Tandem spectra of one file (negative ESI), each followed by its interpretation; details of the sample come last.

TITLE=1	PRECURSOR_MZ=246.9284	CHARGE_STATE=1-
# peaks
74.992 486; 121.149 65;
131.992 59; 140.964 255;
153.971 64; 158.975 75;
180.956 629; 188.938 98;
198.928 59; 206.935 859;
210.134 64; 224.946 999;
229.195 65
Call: Reads as inorganic or metal-containing ion. Retention time: 834 s. Collision energy 35.

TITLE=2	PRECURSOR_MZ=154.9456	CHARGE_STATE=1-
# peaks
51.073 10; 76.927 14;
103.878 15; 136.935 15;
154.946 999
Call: Reads as inorganic or metal-containing ion. Retention time: 830 s. Collision energy 35.

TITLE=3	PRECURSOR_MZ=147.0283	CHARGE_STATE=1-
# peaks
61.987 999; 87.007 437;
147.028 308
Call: The ion is C5H7O5-. A better scan would help confirm this. Much of the strong signal is not assigned to this ion. The spectrum may be mixed. Retention time: 848 s. Collision energy 35.

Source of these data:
Organism: Homo sapiens
Mass spectrometer: Thermo Q Exactive Orbitrap
Sample: time: day 3; material: primary NK cells from blood; treatment: IL-2 and IL-15 stimulation
Title: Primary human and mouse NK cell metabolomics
